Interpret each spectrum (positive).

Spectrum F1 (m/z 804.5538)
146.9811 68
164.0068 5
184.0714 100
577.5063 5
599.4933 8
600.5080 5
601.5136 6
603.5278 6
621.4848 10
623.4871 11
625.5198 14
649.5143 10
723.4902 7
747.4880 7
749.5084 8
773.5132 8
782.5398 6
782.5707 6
Probably PC 38:7, C46H78NO8P, as [M+H]+. It comes off at 8.8 min.

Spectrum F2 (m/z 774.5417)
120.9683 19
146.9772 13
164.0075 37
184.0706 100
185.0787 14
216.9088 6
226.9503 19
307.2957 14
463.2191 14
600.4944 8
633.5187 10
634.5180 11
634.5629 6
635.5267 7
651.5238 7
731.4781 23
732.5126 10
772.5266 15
Tentative composition C45H77NO7P+. It comes off at 9.7 min.

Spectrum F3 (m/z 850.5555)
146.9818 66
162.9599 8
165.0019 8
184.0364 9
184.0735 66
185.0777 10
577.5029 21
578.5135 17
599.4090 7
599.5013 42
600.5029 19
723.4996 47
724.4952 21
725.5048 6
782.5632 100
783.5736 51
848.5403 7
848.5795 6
Tentative composition C45H82NNaO10P+. Another ion of the same compound would help confirm this. It comes off at 8.6 min.

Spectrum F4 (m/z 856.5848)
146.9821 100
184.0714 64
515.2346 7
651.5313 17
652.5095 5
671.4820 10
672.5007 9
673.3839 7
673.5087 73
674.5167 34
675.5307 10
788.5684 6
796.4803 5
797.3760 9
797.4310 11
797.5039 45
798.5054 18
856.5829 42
Ion C48H84NNaO8P+, likely [M+Na]+ of C48H84NO8P; structure open. It comes off at 8.1 min.

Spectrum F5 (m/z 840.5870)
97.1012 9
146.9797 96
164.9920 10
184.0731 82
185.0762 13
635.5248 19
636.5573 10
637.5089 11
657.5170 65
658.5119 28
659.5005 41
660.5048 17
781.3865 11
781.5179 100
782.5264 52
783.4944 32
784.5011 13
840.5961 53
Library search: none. Formula: undetermined. Mass differences fit C3H9N to 781.5179, C8H13NO5 to 637.5089. Fragments with one fitting formula: 97.1012 C7H13+. It comes off at 8.0 min.

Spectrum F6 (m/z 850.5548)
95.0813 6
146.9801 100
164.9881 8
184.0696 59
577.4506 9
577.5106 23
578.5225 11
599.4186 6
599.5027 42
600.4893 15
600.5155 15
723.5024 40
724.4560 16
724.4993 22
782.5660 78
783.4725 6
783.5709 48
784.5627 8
Tentative composition C45H82NNaO10P+. Another ion of the same compound would help confirm this. It comes off at 8.6 min.

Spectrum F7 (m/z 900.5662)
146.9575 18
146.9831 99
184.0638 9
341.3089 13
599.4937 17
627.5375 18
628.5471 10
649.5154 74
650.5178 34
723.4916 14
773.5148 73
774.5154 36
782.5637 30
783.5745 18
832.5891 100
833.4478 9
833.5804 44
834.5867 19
Tentative composition C49H84NNaO10P+. Another ion of the same compound would help confirm this. It comes off at 9.2 min.

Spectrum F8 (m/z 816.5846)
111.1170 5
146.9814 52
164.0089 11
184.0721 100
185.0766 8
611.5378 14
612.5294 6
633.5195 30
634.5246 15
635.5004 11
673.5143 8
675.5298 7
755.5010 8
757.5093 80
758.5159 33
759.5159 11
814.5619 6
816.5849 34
Tentative composition C46H84NNaO7P+. It comes off at 8.3 min.

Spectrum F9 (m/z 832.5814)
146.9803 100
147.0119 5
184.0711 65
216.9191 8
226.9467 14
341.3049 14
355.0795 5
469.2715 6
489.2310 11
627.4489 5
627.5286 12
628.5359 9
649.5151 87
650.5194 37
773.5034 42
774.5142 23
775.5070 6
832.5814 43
Tentative composition C46H84NNaO8P+. It comes off at 10.1 min.

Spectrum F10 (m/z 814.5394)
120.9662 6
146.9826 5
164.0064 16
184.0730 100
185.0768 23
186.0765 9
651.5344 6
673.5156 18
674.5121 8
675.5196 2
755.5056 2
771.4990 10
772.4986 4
Tentative composition C45H78NNaO8P+. It comes off at 7.7 min.

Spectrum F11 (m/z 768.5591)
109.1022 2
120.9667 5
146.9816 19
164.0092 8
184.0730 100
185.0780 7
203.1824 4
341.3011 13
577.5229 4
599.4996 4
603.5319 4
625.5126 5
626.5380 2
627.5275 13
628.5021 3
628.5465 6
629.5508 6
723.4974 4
Tentative composition C43H79NO8P+. This scan alone may not settle the call. It comes off at 8.9 min.

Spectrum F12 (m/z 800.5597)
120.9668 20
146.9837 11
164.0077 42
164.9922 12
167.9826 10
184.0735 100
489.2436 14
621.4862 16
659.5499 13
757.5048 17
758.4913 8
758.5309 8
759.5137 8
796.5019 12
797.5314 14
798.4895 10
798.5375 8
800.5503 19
Tentative composition C47H79NO7P+. Another ion of the same compound would help confirm this. It comes off at 9.3 min.

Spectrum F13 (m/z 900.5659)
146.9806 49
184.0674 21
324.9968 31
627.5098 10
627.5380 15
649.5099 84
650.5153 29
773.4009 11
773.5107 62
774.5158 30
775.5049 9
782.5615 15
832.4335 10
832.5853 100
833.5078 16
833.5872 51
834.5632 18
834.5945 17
Tentative composition C49H84NNaO10P+. Another ion of the same compound would help confirm this. It comes off at 8.8 min.

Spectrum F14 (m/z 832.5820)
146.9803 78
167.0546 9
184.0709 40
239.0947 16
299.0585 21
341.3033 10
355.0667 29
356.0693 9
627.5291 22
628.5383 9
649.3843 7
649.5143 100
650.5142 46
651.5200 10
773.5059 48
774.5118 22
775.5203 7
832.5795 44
Tentative composition C46H84NNaO8P+. Class: Glycerophospholipids. It comes off at 9.6 min.

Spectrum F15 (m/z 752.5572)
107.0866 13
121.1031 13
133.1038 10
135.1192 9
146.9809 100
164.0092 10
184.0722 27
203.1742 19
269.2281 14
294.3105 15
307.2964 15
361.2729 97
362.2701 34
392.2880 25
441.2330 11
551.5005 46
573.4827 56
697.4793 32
Tentative composition C43H79NO7P+. It comes off at 9.2 min.

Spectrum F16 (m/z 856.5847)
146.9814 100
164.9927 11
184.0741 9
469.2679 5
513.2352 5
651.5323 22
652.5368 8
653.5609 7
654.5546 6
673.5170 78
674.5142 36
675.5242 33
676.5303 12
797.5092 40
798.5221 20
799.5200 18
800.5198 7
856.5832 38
A weak lead: PC 40:6, C48H84NO8P, [M+Na]+. This scan alone may not settle the call. It comes off at 8.8 min.

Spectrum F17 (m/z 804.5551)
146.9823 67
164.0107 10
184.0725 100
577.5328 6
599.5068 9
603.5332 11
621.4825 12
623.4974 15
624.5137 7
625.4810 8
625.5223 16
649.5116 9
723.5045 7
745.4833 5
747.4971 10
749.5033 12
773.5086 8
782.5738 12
Ion C46H79NO8P+, likely [M+H]+ of C46H78NO8P; structure open. This scan alone may not settle the call. It comes off at 8.9 min.

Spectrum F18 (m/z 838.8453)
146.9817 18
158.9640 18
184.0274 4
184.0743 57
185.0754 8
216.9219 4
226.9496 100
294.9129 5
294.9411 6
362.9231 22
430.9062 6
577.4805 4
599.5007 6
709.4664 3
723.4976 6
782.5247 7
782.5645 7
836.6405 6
Probably not a sample metabolite as such: salt cluster ion, C12H8O20F6Na11+. This scan alone may not settle the call. It comes off at 10.6 min.

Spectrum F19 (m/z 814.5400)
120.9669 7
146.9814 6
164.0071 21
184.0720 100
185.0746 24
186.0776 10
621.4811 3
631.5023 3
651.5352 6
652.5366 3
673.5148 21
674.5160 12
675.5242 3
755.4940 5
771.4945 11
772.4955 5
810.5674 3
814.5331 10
Tentative composition C45H78NNaO8P+. It comes off at 7.6 min.

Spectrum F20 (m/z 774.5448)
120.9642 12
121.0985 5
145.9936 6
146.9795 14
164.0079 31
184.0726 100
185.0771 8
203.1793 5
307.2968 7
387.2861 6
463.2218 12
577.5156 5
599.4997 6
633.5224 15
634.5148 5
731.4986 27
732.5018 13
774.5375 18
Tentative composition C43H78NNaO7P+. Another ion of the same compound would help confirm this. It comes off at 9.1 min.

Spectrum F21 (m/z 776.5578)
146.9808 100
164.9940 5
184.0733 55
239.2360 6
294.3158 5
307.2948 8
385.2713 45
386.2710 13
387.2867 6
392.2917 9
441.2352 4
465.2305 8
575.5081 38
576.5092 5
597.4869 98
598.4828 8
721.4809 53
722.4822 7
Tentative composition C45H79NO7P+. It comes off at 8.1 min.

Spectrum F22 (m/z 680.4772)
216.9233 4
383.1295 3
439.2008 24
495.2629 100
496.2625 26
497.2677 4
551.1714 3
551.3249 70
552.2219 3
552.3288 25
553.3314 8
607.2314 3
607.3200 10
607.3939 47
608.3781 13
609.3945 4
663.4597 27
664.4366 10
Tentative composition C42H67NO4P+. It comes off at 9.9 min.

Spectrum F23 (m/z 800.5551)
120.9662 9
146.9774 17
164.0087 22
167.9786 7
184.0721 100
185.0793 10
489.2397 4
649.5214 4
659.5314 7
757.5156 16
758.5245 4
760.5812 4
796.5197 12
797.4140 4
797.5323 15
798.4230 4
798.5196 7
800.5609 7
Tentative composition C45H80NNaO7P+. It comes off at 9.1 min.

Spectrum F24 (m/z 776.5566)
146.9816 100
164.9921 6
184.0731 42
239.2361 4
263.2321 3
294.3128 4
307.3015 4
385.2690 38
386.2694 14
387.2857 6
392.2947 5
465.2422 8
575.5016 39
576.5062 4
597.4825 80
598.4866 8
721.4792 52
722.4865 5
Tentative composition C45H79NO7P+. It comes off at 8.1 min.

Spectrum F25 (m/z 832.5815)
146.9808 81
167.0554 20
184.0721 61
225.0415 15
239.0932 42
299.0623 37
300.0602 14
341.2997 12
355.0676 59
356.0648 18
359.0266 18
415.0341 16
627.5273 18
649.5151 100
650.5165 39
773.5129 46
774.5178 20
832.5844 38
Ion C48H83NO8P+, likely [M+H]+ of C48H82NO8P; structure open. Class: Glycerophospholipids. It comes off at 9.5 min.

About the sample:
Source given for the study: animalia
Mass spectrometer: maXis
Preparation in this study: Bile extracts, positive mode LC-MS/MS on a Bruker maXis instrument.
Material: bile
Method: positive mode LC-MS/MS, maXis
Title: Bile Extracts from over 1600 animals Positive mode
Tags: Bile Acids, Animals, Bile Salts
Repository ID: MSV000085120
